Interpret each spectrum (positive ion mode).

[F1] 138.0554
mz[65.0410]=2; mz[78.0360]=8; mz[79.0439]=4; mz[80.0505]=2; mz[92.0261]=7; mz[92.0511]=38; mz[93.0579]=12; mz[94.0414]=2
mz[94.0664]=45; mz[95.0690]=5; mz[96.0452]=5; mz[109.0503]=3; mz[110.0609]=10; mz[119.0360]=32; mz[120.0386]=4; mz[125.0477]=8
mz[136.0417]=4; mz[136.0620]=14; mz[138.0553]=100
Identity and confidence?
The ion is C7H8NO2+. This scan alone may not settle the call. It comes off at 0.3 min.

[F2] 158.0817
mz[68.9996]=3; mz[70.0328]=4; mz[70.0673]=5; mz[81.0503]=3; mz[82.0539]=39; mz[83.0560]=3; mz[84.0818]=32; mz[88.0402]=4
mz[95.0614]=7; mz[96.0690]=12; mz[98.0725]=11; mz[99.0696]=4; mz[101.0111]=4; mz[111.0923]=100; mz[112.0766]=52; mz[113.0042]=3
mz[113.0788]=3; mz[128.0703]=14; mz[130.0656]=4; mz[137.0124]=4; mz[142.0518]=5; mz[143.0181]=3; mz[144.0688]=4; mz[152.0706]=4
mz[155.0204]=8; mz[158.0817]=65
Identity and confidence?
Tentative composition C7H12NO3+. It comes off at 0.3 min.

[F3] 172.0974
mz[68.0518]=3; mz[69.0730]=3; mz[70.0324]=4; mz[70.0666]=6; mz[80.0523]=3; mz[82.0547]=3; mz[83.0496]=3 = C5H7O+ (C3H7NO2 lost); mz[84.0814]=5 = C5H10N+ (C3H4O3 lost)
mz[88.0397]=3 = C3H6NO2+ (C5H8O lost); mz[95.0616]=23; mz[96.0460]=3; mz[96.0696]=21; mz[97.0734]=2; mz[98.0633]=6; mz[98.0972]=21 = C6H12N+ (C2H2O3 lost); mz[105.0669]=2
mz[107.0145]=2; mz[112.0770]=6 = C6H10NO+ (C2H4O2 lost); mz[114.0923]=5 = C6H12NO+ (C2H2O2 lost); mz[116.0360]=5; mz[116.0724]=2; mz[124.0771]=8 = C7H10NO+ (CH4O2 lost); mz[125.1073]=49; mz[126.0925]=60 = C7H12NO+ (CH2O2 lost)
mz[127.0959]=4; mz[128.0689]=2; mz[130.0656]=2; mz[134.0564]=3; mz[141.0676]=3; mz[142.0510]=26 = C6H8NO3+ (C2H6 lost); mz[142.0869]=12 = C7H12NO2+ (CH2O lost); mz[143.0572]=13
mz[158.0838]=4; mz[170.0819]=2; mz[172.0974]=100 = precursor
Identity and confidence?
C8H14NO3+; most likely C8H13NO3 as [M+H]+. No structure assigned. Estimated probability 0.82. It comes off at 0.4 min.

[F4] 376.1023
mz[88.0409]=3; mz[97.0293]=2; mz[105.0671]=15 = C3H9N2O2+; mz[126.0922]=3; mz[136.0623]=37 = C5H6N5+; mz[143.1185]=13 = C7H15N2O+; mz[170.0816]=11; mz[171.1133]=5 = C8H15N2O2+
mz[172.0975]=87; mz[173.1005]=8; mz[187.1087]=12 = C8H15N2O3+; mz[189.1240]=100 = C8H17N2O3+; mz[190.1270]=8
Annotation?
C12H19N5O7P+; most likely C12H18N5O7P as [M+H]+. No structure assigned. This scan alone may not settle the call. Estimated probability 0.82. It comes off at 0.4 min.
Candidates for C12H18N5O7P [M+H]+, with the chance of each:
- CCOP(=O)(O)OC1C(CO)OC(n2cnc3c(N)ncnc32)C1O (in silico), p=0.10
- CCOP(=O)(O)OC1C(O)C(CO)OC1n1cnc2c(N)ncnc21 (in silico), p=0.06
- none of these, p=0.84

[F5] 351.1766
mz[96.0452]=4 = C5H6NO+; mz[98.0605]=4; mz[105.0676]=6; mz[110.0620]=4; mz[120.0449]=12 = C7H6NO+; mz[120.0808]=5 = C8H10N+; mz[122.0611]=22 = C7H8NO+; mz[124.0395]=7 = C6H6NO2+
mz[126.0564]=4 = C6H8NO2+; mz[128.1080]=13 = C7H14NO+; mz[137.0714]=3; mz[138.0567]=4; mz[143.1193]=6 = C7H15N2O+; mz[149.0711]=4; mz[150.0557]=9 = C8H8NO2+; mz[152.0703]=5 = C8H10NO2+
mz[154.0507]=4; mz[166.0507]=40 = C8H8NO3+; mz[167.0543]=3; mz[168.0667]=22 = C8H10NO3+; mz[170.0816]=38 = C8H12NO3+; mz[171.0822]=4; mz[172.0975]=100 = C8H14NO3+; mz[173.1009]=6
mz[177.0668]=3; mz[189.1238]=20 = C8H17N2O3+; mz[195.0772]=4; mz[196.0611]=9; mz[213.0882]=4; mz[214.0719]=45; mz[221.1290]=3; mz[231.0978]=4 = C9H15N2O5+
mz[232.0815]=4 = C9H14NO6+; mz[267.1341]=23 = C13H19N2O4+ (CH8O4 lost); mz[279.1349]=4; mz[315.1555]=9 = C14H23N2O6+ (2 H2O lost)
Annotation?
C14H27N2O8+; most likely C14H26N2O8 as [M+H]+. No structure assigned. This scan alone may not settle the call. Estimated probability 0.91. It comes off at 0.5 min.
Candidates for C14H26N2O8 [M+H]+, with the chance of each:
- CC(C)CC(NCC(=O)C(O)C(O)C(O)CO)C(=O)NCC(=O)O (in silico), p=0.09
- CCC(C)C(NCC(=O)C(O)C(O)C(O)CO)C(=O)NCC(=O)O (in silico), p=0.04
- none of these, p=0.87

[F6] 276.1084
mz[84.0460]=7; mz[86.0965]=5 = C5H12N+; mz[96.0470]=12; mz[97.0302]=3; mz[97.0522]=2; mz[98.0622]=9; mz[100.0231]=6; mz[103.0557]=3
mz[108.0443]=2; mz[109.0300]=9; mz[116.0737]=3; mz[117.0658]=3; mz[120.0761]=3; mz[121.9616]=3; mz[126.0558]=22 = C6H8NO2+; mz[128.0382]=3
mz[128.1088]=2; mz[130.0504]=4; mz[138.0553]=100 = C7H8NO2+; mz[139.0553]=4; mz[140.0627]=3; mz[144.0663]=38 = C6H10NO3+; mz[145.0633]=2; mz[156.0294]=3
mz[158.0828]=7 = C7H12NO3+; mz[168.0634]=3; mz[173.0613]=3; mz[174.0420]=10; mz[176.0942]=2; mz[203.0505]=5
What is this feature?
Likely N-Acetylmuramic Acid, CC(=O)NC1C(O)OC(CO)C(O)C1OC(C)C(=O)O (C11H19NO8, [M+H-H2O]+). Estimated probability 0.74. It comes off at 0.6 min.
Candidates, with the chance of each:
- N-Acetylmuramic Acid, CC(=O)NC1C(O)OC(CO)C(O)C1OC(C)C(=O)O as [M+H-H2O]+, p=0.74
- CC(O)=NC1C2OCC(O2)C(O)C1OC(C)C(=O)O as [M+H]+, p=0.13
- none of these, p=0.13

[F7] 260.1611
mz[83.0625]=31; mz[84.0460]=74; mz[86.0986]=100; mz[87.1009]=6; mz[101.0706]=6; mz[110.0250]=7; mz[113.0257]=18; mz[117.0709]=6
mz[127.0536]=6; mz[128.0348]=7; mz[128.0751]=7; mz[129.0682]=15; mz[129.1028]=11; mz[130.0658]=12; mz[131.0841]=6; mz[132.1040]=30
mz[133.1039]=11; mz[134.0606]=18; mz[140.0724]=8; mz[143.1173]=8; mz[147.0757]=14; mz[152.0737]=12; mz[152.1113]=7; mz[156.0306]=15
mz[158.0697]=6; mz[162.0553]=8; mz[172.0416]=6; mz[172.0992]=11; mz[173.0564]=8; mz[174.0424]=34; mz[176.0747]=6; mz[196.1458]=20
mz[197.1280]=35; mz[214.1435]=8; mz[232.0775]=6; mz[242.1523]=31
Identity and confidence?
C11H22N3O4+; most likely C11H21N3O4 as [M+H]+. No structure assigned. Some main peaks are unassigned, so the spectrum may be mixed. It comes off at 0.6 min.

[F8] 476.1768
mz[86.0977]=4 = C5H12N+; mz[99.0455]=3; mz[103.0403]=3; mz[106.0663]=13 = C7H8N+; mz[108.0821]=19 = C7H10N+; mz[123.0695]=2; mz[124.0769]=10 = C7H10NO+; mz[127.0401]=17 = C6H7O3+
mz[132.1024]=3; mz[134.0603]=19 = C8H8NO+; mz[136.0768]=12 = C8H10NO+; mz[145.0511]=6 = C6H9O4+; mz[146.0808]=4; mz[150.0554]=8 = C8H8NO2+; mz[152.0712]=100 = C8H10NO2+; mz[153.0752]=8
mz[166.0902]=3; mz[170.0817]=42 = C8H12NO3+; mz[171.0836]=3; mz[171.1134]=2; mz[180.0902]=4; mz[187.0584]=3; mz[187.1449]=2; mz[189.1230]=3
mz[203.1385]=5; mz[258.0734]=3; mz[296.1141]=3; mz[314.1225]=5; mz[327.1228]=6 = C19H19O5+; mz[345.1332]=4 = C19H21O6+; mz[396.1664]=4; mz[422.1448]=3
mz[440.1536]=4; mz[458.1665]=21 = C20H28NO11+ (H2O lost); mz[459.1690]=5; mz[476.1765]=59 = precursor
What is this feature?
Tentatively Cc1ncc(COC2OC(COC(=O)CC(C)(O)CC(=O)O)C(O)C(O)C2O)c(CO)c1O or a related isomer (C20H29NO12, [M+H]+). Estimated probability 0.50. It comes off at 0.6 min.
Candidates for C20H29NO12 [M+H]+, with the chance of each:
- Cc1ncc(COC2OC(COC(=O)CC(C)(O)CC(=O)O)C(O)C(O)C2O)c(CO)c1O, p=0.23
- none of these, p=0.77

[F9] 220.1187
mz[60.0481]=11; mz[70.0309]=9; mz[70.0667]=7; mz[72.0483]=6; mz[73.0290]=6 = C3H5O2+; mz[85.0413]=6; mz[85.0653]=12 = C5H9O+; mz[86.0984]=53
mz[90.0563]=33 = C3H8NO2+; mz[91.0602]=5; mz[95.0492]=28 = C6H7O+; mz[96.0816]=16 = C6H10N+; mz[98.0250]=37 = C4H4NO2+; mz[112.0766]=10 = C6H10NO+; mz[113.0589]=23; mz[120.0827]=15
mz[124.0772]=100 = C7H10NO+ (C2H8O4 lost); mz[130.0654]=18 = C9H8N+ (H10O5 lost); mz[132.0451]=10 = C8H6NO+ (CH12O4 lost); mz[132.1034]=26 = C6H14NO2+ (C3H4O3 lost); mz[133.1042]=5; mz[142.0848]=24; mz[156.1028]=8 = C8H14NO2+ (CH2O2 + H2O lost); mz[156.1347]=5
mz[158.0608]=15; mz[160.0984]=5 = C7H14NO3+ (C2H4O2 lost); mz[166.0881]=11; mz[172.0971]=7 = C8H14NO3+ (CH4O2 lost); mz[184.0960]=24; mz[202.1071]=18 = C9H16NO4+ (H2O lost); mz[218.1048]=5
What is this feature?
Tentatively pantothenic acid, CC(C)(CO)C(O)C(=O)NCCC(=O)O (C9H17NO5, [M+H]+). Estimated probability 0.63. It comes off at 0.6 min.
Candidates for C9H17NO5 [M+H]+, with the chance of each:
- pantothenic acid, CC(C)(CO)C(O)C(=O)NCCC(=O)O, p=0.63
- 3-[(3,5-dihydroxy-3-methylpentanoyl)amino]propanoic acid, CC(O)(CCO)CC(=O)NCCC(=O)O, p=0.08
- 3-[(2,4-dihydroxy-4-methylpentanoyl)amino]propanoic acid, CC(C)(O)CC(O)C(=O)NCCC(=O)O, p=0.04
- 3-[(2,5-dihydroxy-4-methylpentanoyl)amino]propanoic acid, CC(CO)CC(O)C(=O)NCCC(=O)O, p=0.04
- none of these, p=0.21

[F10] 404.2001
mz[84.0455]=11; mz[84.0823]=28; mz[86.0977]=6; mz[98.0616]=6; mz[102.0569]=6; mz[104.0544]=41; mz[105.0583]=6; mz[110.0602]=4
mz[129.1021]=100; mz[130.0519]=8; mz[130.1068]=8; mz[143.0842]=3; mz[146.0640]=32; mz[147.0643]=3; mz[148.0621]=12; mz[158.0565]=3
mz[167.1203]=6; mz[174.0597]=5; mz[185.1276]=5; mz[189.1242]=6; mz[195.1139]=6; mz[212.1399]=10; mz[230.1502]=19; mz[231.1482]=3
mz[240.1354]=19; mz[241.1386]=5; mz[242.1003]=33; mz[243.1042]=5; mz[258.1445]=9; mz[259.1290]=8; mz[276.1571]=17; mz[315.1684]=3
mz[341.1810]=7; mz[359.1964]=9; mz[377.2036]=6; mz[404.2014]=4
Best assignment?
Low-mass fragments fit 86.0977 C5H12N+, 84.0455 C4H6NO+. It comes off at 0.7 min.

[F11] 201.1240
mz[69.0734]=13; mz[72.0833]=4; mz[76.0413]=5; mz[81.0457]=5 = C4H5N2+; mz[83.0846]=4; mz[88.0408]=63; mz[93.0711]=3; mz[96.0828]=5
mz[105.0667]=13 = C3H9N2O2+ (C6H8O lost); mz[108.0828]=6; mz[137.1066]=14; mz[138.0925]=57 = C8H12NO+ (CH5NO2 lost); mz[139.0951]=5; mz[142.0517]=9; mz[154.0828]=8; mz[155.1175]=15
mz[156.1036]=5 = C8H14NO2+ (CH3NO lost); mz[184.0968]=100 = C9H14NO3+ (NH3 lost); mz[185.0982]=6
Which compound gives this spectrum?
C9H17N2O3+; most likely C9H16N2O3 as [M+H]+. No structure assigned. Estimated probability 0.74. It comes off at 0.7 min.

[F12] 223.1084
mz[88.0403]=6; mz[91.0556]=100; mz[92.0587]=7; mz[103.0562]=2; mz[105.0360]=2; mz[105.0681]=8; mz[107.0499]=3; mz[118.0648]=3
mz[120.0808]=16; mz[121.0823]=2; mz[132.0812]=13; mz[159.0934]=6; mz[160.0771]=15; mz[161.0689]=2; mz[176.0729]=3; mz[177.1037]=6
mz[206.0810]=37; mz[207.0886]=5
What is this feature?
C11H15N2O3+; most likely C11H14N2O3 as [M+H]+. No structure assigned. It comes off at 0.7 min.

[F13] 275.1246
mz[84.0473]=3; mz[86.0977]=6 = C5H12N+; mz[88.0404]=3; mz[95.0483]=3; mz[98.0255]=4; mz[100.0407]=4; mz[102.0926]=4; mz[116.0357]=3
mz[117.0743]=3; mz[127.0502]=16 = C5H7N2O2+; mz[128.0357]=29 = C5H6NO3+; mz[129.1034]=6 = C6H13N2O+; mz[132.0823]=4; mz[132.1032]=3; mz[144.0301]=17 = C5H6NO4+; mz[145.0599]=9
mz[146.0592]=3; mz[156.0303]=19 = C6H6NO4+; mz[159.0881]=3; mz[172.0971]=7 = C8H14NO3+; mz[173.0531]=12; mz[174.0402]=100 = C6H8NO5+; mz[175.0436]=7; mz[191.0684]=21
mz[248.0264]=3
Identity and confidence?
C11H19N2O6+; most likely C11H18N2O6 as [M+H]+. No structure assigned. Estimated probability 0.83. It comes off at 0.9 min.

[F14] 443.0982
mz[136.0755]=4; mz[139.0398]=100 = C7H7O3+; mz[140.0445]=8; mz[147.0424]=4; mz[151.0365]=9; mz[163.0423]=6; mz[175.0363]=6; mz[177.0540]=4
mz[179.0362]=18; mz[186.0321]=4; mz[186.0894]=9; mz[188.0704]=12; mz[189.0719]=12 = C15H9+; mz[191.0338]=9 = C10H7O4+; mz[203.0345]=20 = C11H7O4+; mz[204.0421]=8
mz[205.0437]=5; mz[213.0549]=7 = C13H9O3+; mz[229.0528]=7; mz[229.1530]=5; mz[231.0615]=4; mz[233.0451]=19 = C12H9O5+; mz[245.0428]=16; mz[257.0457]=25 = C14H9O5+
mz[258.0454]=5; mz[263.0568]=6 = C13H11O6+; mz[271.0614]=5 = C15H11O5+; mz[272.0671]=4; mz[275.0565]=9 = C14H11O6+; mz[284.1836]=7; mz[287.0531]=38; mz[288.0606]=10
mz[299.0552]=17 = C16H11O6+; mz[313.0663]=4; mz[441.1057]=7; mz[441.1494]=5
What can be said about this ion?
C22H19O10+; most likely C22H18O10 as [M+H]+. No structure assigned. Class: Flavonoids. Estimated probability 0.79. It comes off at 0.9 min.
Candidates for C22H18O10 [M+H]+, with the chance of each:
- O=C(c1cc(O)c(O)c(O)c1)C1(c2cc(O)cc(O)c2)Oc2cc(O)cc(O)c2CC1O, p=0.04
- O=C(O)c1ccc(O)c(O)c1C1Cc2c(O)cc(O)cc2OC1c1cc(O)c(O)c(O)c1, p=0.03
- O=C1C=C2OC(C(=O)c3cc(O)c(O)c(O)c3)(c3cc(O)c(O)c(O)c3)CCC2=C(O)C1, p=0.03
- none of these, p=0.90

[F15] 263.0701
mz[84.0456]=16 = C4H6NO+; mz[99.0137]=7; mz[100.0238]=30; mz[116.0179]=9 = C4H6NOS+; mz[120.0850]=5; mz[123.0471]=5 = C4H11O2S+; mz[130.0371]=7; mz[130.0657]=22 = C9H8N+
mz[132.0816]=28 = C9H10N+; mz[137.0226]=5; mz[142.0325]=100 = C6H8NOS+; mz[142.0653]=14; mz[143.0326]=13; mz[143.0711]=7; mz[144.0296]=6 = C5H6NO4+; mz[144.0800]=22
mz[145.0836]=10; mz[159.0913]=50; mz[160.0446]=6; mz[160.0971]=7; mz[170.0607]=23; mz[172.0970]=19 = C8H14NO3+ (CHNO2S lost); mz[173.0990]=5; mz[203.0831]=5
Which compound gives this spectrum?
Tentative composition C9H15N2O5S+. Another ion of the same compound would help confirm this. Estimated probability 0.56. It comes off at 1.0 min.

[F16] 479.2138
mz[127.0425]=2; mz[132.0831]=2; mz[144.0801]=4; mz[146.0602]=16 = C9H8NO+; mz[159.0933]=5 = C10H11N2+; mz[165.0557]=13 = C9H9O3+; mz[170.0592]=2; mz[173.0546]=6 = C4H10N2NaO4+
mz[174.0393]=5; mz[179.0375]=4; mz[186.1134]=4; mz[188.0710]=100 = C11H10NO2+; mz[189.0746]=12; mz[191.0672]=19 = C6H11N2O5+; mz[203.1397]=6 = C9H19N2O3+; mz[205.0982]=19 = C11H13N2O2+
mz[206.1055]=3; mz[229.1200]=3; mz[257.1107]=3; mz[273.1107]=2; mz[275.1256]=8; mz[276.1282]=2; mz[287.0584]=2; mz[329.1231]=2
Which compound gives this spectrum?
Tentative composition C20H32N4NaO8+. Another ion of the same compound would help confirm this. Estimated probability 0.72. It comes off at 1.0 min.

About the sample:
Source given for the study: food metagenome
Mass spectrometer: maXis
Material: Mung_beans_NS_as_to_fat_added_in_cooking
Extract: ethanol-water (19:1)
Setting: solid material, frozen
Method: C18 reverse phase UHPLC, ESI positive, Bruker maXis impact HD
Food category: food_source_plant
Data set: GFOP - Food - Beverage - Data set 1
Keywords: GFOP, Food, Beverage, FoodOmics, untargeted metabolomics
